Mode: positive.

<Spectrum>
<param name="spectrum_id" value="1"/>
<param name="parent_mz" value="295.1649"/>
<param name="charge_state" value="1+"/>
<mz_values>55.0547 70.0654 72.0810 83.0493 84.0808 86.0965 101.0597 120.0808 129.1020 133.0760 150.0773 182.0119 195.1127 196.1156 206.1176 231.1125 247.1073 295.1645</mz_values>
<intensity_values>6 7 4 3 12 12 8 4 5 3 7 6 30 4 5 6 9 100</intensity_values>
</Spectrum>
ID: Ion formula probably C15H23N2O4+. RT = 1.6 min.
Peaks: 55.0547: C4H7+; 70.0654: C4H8N+; 72.0810: C4H10N+; 83.0493: C5H7O+; 84.0808: C5H10N+; 86.0965: C5H12N+; 101.0597: C5H9O2+; 120.0808: C8H10N+; 129.1020: C6H13N2O+; 133.0760: C8H9N2+; 195.1127: C10H15N2O2+; 206.1176: C12H16NO2+ (loss of C3H7NO2); 231.1125: C13H15N2O2+ (loss of C2H8O2); 247.1073: C13H15N2O3+ (loss of C2H8O); 295.1645: precursor

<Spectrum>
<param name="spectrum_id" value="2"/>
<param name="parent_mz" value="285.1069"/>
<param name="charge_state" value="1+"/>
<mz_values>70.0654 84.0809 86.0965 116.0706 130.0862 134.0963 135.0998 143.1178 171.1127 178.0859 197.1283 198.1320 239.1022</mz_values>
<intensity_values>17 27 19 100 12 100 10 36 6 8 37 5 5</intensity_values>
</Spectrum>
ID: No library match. Tentative formulas, best first: C12H17N2O6+ 0.78. Top candidate: [M+H]+ of C12H16N2O6. Under C12H17N2O6+: peaks explained: 239.1022 C11H15N2O4+, 197.1283 C10H17N2O2+, 178.0859 C10H12NO2+, 171.1127 C8H15N2O2+, 134.0963 C9H12N+, 130.0862 C6H12NO2+, 116.0706 C5H10NO2+, 86.0965 C5H12N+, 84.0809 C5H10N+, 70.0654 C4H8N+. RT = 1.6 min

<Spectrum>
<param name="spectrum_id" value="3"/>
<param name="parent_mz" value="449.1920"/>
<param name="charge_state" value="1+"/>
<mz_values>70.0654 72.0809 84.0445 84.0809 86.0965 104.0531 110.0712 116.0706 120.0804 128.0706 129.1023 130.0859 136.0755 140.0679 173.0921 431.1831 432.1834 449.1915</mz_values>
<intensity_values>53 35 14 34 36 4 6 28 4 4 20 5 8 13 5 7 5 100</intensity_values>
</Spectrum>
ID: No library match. Tentative formulas, best first: C22H29N2O8+ 0.81. Top candidate: [M+H]+ of C22H28N2O8. Under C22H29N2O8+: fragment formulas: 431.1831 C22H27N2O7+, 173.0921 C7H13N2O3+, 136.0755 C8H10NO+, 130.0859 C6H12NO2+, 129.1023 C6H13N2O+, 128.0706 C6H10NO2+, 120.0804 C8H10N+, 116.0706 C5H10NO2+, 86.0965 C5H12N+, 84.0809 C5H10N+, 84.0445 C4H6NO+, 72.0809 C4H10N+, 70.0654 C4H8N+. Neutral losses: H2O to 431.1831. RT = 1.6 min

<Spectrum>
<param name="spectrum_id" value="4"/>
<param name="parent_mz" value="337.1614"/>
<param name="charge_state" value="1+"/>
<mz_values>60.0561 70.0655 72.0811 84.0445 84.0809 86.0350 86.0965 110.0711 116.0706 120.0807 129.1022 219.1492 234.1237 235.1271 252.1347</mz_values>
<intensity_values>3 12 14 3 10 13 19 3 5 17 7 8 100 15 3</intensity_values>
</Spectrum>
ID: Likely metal adduct ion. RT = 1.6 min

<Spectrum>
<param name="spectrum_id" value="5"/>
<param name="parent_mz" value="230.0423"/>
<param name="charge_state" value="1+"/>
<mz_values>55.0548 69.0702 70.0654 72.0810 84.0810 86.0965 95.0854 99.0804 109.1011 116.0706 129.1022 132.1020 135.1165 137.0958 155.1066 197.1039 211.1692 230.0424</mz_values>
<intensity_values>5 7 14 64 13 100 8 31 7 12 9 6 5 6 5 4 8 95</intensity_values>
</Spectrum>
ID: Ion formula probably C10H9NNaO4+. This ion alone may not settle the call. Some main peaks are unassigned, so the spectrum may be mixed. RT = 1.6 min

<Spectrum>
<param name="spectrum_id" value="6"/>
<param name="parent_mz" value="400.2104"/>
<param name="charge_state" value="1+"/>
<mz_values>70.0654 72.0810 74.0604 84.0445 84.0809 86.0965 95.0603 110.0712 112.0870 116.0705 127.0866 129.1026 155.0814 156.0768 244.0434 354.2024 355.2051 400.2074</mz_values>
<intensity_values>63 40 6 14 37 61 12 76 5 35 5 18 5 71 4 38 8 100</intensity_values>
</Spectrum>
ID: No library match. Formula: undetermined. Fragments with one fitting formula: 129.1026 C6H13N2O+, 116.0705 C5H10NO2+, 95.0603 C5H7N2+, 86.0965 C5H12N+, 84.0809 C5H10N+, 84.0445 C4H6NO+, 74.0604 C3H8NO+, 72.0810 C4H10N+, 70.0654 C4H8N+. Often a marker: 86.0965 (leucine or isoleucine immonium), 84.0809 (lysine or pipecolate immonium), 84.0445 (glutamate or glutamine fragment); isomers are possible. RT = 1.7 min

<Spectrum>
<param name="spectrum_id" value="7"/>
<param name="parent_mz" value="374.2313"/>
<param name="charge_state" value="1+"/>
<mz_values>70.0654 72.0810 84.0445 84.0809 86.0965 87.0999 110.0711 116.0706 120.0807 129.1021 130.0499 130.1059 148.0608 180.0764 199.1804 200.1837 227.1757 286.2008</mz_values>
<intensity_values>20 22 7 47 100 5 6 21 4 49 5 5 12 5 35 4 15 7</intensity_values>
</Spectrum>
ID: [M+H]+ of C17H31N3O6; a weak lead is Ile-Ile-Glu, CCC(C)C(N)C(=O)NC(C(=O)NC(CCC(=O)O)C(=O)O)C(C)CC or something close to it. RT = 1.7 min.
Peaks: 70.0654: C4H8N+; 72.0810: C4H10N+; 84.0445: C4H6NO+; 84.0809: C5H10N+; 86.0965: C5H12N+; 110.0711: C5H8N3+; 116.0706: C5H10NO2+; 120.0807: C8H10N+; 129.1021: C6H13N2O+; 130.0499: C5H8NO3+; 148.0608: C5H10NO4+; 180.0764: C8H10N3O2+; 199.1804: C11H23N2O+; 227.1757: C12H23N2O2+; 286.2008: C15H28NO4+ (loss of C2H4N2O2)
Ranked candidates for C17H31N3O6 [M+H]+: Ile-Ile-Glu, CCC(C)C(N)C(=O)NC(C(=O)NC(CCC(=O)O)C(=O)O)C(C)CC, p=0.16; Leu-Leu-Glu, CC(C)CC(N)C(=O)NC(CC(C)C)C(=O)NC(CCC(=O)O)C(=O)O, p=0.10; Ile-Leu-Glu, CCC(C)C(N)C(=O)NC(CC(C)C)C(=O)NC(CCC(=O)O)C(=O)O, p=0.07; Leu-Ile-Glu, CCC(C)C(NC(=O)C(N)CC(C)C)C(=O)NC(CCC(=O)O)C(=O)O, p=0.05; other, p=0.62

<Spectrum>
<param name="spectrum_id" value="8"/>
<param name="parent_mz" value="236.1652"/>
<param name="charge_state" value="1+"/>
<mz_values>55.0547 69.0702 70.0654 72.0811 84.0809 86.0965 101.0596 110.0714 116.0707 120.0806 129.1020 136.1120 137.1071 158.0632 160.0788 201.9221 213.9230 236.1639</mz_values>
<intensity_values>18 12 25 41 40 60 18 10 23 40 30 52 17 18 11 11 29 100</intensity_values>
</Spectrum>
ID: Ion formula probably C14H22NO2+. RT = 1.6 min.
Peaks: 55.0547: C4H7+; 69.0702: C5H9+; 70.0654: C4H8N+; 72.0811: C4H10N+; 84.0809: C5H10N+; 86.0965: C5H12N+; 101.0596: C5H9O2+; 116.0707: C5H10NO2+; 120.0806: C8H10N+; 136.1120: C9H14N+; 236.1639: precursor

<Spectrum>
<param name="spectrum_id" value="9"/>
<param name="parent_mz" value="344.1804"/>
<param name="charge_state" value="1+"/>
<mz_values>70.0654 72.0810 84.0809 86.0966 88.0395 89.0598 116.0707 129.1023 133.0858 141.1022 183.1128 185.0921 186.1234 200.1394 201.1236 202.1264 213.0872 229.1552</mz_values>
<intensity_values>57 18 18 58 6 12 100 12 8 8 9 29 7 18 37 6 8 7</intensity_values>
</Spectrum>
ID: [M+H]+ of C15H25N3O6; a weak lead is Asp-Leu-Pro, CC(C)CC(NC(=O)C(N)CC(=O)O)C(=O)N1CCCC1C(=O)O or something close to it. RT = 1.6 min.
Peaks: 70.0654: C4H8N+; 72.0810: C4H10N+; 84.0809: C5H10N+; 86.0966: C5H12N+; 88.0395: C3H6NO2+; 89.0598: C4H9O2+; 116.0707: C5H10NO2+; 129.1023: C6H13N2O+; 133.0858: C6H13O3+; 141.1022: C7H13N2O+; 183.1128: C9H15N2O2+; 185.0921: C8H13N2O3+; 186.1234: C8H16N3O2+; 200.1394: C9H18N3O2+; 201.1236: C9H17N2O3+; 213.0872: C9H13N2O4+; 229.1552: C11H21N2O3+
Ranked candidates for C15H25N3O6 [M+H]+: Asp-Ile-Pro, CCC(C)C(NC(=O)C(N)CC(=O)O)C(=O)N1CCCC1C(=O)O, p=0.06; Asp-Leu-Pro, CC(C)CC(NC(=O)C(N)CC(=O)O)C(=O)N1CCCC1C(=O)O, p=0.04; other, p=0.90

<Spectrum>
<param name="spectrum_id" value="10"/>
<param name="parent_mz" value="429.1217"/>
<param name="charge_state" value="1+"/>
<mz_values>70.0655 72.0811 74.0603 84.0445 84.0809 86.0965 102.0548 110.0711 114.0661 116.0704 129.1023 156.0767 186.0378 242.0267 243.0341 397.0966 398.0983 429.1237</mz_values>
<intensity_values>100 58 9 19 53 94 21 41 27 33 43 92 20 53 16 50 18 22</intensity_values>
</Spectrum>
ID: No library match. Tentative formulas, best first: C20H21N4O5S+ 0.15. Neutral losses: CH4O to 397.0966. Fragments with one fitting formula: 116.0704 C5H10NO2+, 114.0661 C4H8N3O+, 110.0711 C5H8N3+, 102.0548 C4H8NO2+, 86.0965 C5H12N+, 84.0809 C5H10N+, 84.0445 C4H6NO+, 74.0603 C3H8NO+, 72.0811 C4H10N+, 70.0655 C4H8N+. Often a marker: 110.0711 (histidine immonium), 86.0965 (leucine or isoleucine immonium), 84.0809 (lysine or pipecolate immonium); isomers are possible. RT = 1.6 min

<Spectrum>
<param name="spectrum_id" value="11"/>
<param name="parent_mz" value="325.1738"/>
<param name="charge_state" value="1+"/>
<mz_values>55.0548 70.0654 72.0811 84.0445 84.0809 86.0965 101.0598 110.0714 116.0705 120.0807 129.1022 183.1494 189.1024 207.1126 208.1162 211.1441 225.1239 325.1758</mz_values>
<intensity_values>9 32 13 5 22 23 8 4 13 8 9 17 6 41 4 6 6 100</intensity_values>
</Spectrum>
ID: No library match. Tentative formulas, best first: C16H25N2O5+ 0.11. Fragments with one fitting formula: 120.0807 C8H10N+, 116.0705 C5H10NO2+, 86.0965 C5H12N+, 84.0809 C5H10N+, 84.0445 C4H6NO+, 72.0811 C4H10N+, 70.0654 C4H8N+, 55.0548 C4H7+. Often a marker: 120.0807 (phenylalanine immonium), 86.0965 (leucine or isoleucine immonium), 84.0809 (lysine or pipecolate immonium); isomers are possible. RT = 1.6 min

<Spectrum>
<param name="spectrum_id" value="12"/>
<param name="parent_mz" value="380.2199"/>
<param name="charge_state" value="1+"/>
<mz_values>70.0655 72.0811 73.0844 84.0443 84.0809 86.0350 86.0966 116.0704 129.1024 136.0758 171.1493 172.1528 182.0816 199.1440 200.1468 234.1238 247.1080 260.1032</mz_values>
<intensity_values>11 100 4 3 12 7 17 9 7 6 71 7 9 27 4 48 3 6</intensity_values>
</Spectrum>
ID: [M+H]+ of C19H29N3O5; a weak lead is Val-Val-Tyr, CC(C)C(N)C(=O)NC(C(=O)NC(Cc1ccc(O)cc1)C(=O)O)C(C)C or something close to it. RT = 1.6 min.
Peaks: 70.0655: C4H8N+; 72.0811: C4H10N+; 84.0809: C5H10N+; 86.0966: C5H12N+; 116.0704: C5H10NO2+; 129.1024: C6H13N2O+; 136.0758: C8H10NO+; 171.1493: C9H19N2O+; 182.0816: C9H12NO3+; 199.1440: C10H19N2O2+; 234.1238: C12H16N3O2+
Ranked candidates for C19H29N3O5 [M+H]+: Val-Val-Tyr, CC(C)C(N)C(=O)NC(C(=O)NC(Cc1ccc(O)cc1)C(=O)O)C(C)C, p=0.56; other, p=0.44

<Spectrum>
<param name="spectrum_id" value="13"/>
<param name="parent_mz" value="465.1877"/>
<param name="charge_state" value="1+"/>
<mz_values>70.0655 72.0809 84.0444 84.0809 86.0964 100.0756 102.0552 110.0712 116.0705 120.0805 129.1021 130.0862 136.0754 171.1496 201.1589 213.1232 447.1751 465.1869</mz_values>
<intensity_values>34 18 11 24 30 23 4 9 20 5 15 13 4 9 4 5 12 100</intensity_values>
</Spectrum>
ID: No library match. Tentative formulas, best first: C23H25N6O5+ 0.40; C22H29N2O9+ 0.35. Fragments with one fitting formula: 171.1496 C9H19N2O+, 120.0805 C8H10N+, 116.0705 C5H10NO2+, 102.0552 C4H8NO2+, 86.0964 C5H12N+, 84.0809 C5H10N+, 84.0444 C4H6NO+, 72.0809 C4H10N+, 70.0655 C4H8N+. Often a marker: 120.0805 (phenylalanine immonium), 86.0964 (leucine or isoleucine immonium), 84.0809 (lysine or pipecolate immonium); isomers are possible. RT = 1.6 min

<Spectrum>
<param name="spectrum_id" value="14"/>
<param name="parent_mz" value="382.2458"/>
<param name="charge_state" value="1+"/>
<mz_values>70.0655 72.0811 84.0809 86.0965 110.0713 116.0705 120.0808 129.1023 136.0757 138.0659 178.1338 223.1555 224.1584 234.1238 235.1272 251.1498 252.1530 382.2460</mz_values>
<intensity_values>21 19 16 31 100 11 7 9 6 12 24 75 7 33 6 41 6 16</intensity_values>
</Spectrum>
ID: [M+H]+ of C18H31N5O4; a weak lead is CCC(C)C(NC(=O)C(NC(=O)C(N)Cc1cnc[nH]1)C(C)CC)C(=O)O or something close to it. RT = 1.6 min.
Peaks: 70.0655: C4H8N+; 72.0811: C4H10N+; 84.0809: C5H10N+; 86.0965: C5H12N+; 110.0713: C5H8N3+; 116.0705: C5H10NO2+; 120.0808: C8H10N+; 129.1023: C6H13N2O+; 136.0757: C8H10NO+; 138.0659: C6H8N3O+; 178.1338: C10H16N3+; 223.1555: C11H19N4O+; 234.1238: C12H16N3O2+; 251.1498: C12H19N4O2+; 382.2460: precursor
Ranked candidates for C18H31N5O4 [M+H]+: CC(C)CC(NC(=O)C(CC(C)C)NC(=O)C(N)Cc1cnc[nH]1)C(=O)O, p=0.16; CCC(C)C(NC(=O)C(CC(C)C)NC(=O)C(N)Cc1cnc[nH]1)C(=O)O, p=0.08; CCC(C)C(NC(=O)C(NC(=O)C(N)Cc1cnc[nH]1)C(C)CC)C(=O)O, p=0.08; CCC(C)C(NC(=O)C(N)Cc1cnc[nH]1)C(=O)NC(CC(C)C)C(=O)O, p=0.06; other, p=0.62

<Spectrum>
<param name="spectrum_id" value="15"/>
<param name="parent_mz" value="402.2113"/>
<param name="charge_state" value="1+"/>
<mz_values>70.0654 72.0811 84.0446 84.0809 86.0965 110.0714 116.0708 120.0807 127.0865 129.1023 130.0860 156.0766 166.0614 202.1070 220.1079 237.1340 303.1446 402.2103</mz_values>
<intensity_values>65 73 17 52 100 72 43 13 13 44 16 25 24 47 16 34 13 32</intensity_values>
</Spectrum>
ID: Likely formula C19H31NO8 ([M+H]+, ion C19H32NO8+). This scan alone may not settle the call. RT = 1.7 min.
Peaks: 70.0654: C4H8N+; 72.0811: C4H10N+; 84.0446: C4H6NO+; 84.0809: C5H10N+; 86.0965: C5H12N+; 116.0708: C5H10NO2+; 120.0807: C8H10N+; 130.0860: C6H12NO2+; 202.1070: C9H16NO4+; 237.1340: C10H21O6+; 303.1446: C14H23O7+ (loss of C5H9NO); 402.2103: precursor
Ranked candidates for C19H31NO8 [M+H]+: CC1(C)CC(OC(=O)CCC(=O)O)CC(C)(C)N1CCOC(=O)CCC(=O)O (in silico), p=0.18; other, p=0.82

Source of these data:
Sample origin: Mus musculus
MS platform: Q Exactive
Study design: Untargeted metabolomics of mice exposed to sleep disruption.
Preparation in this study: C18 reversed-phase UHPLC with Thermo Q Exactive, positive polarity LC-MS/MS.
Strain: C57BL/6N
Treatment: sleep disruption (group not specified)
Method: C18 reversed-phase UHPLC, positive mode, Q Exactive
Project: ONR MouseStudy
Keywords: Sleep disruption
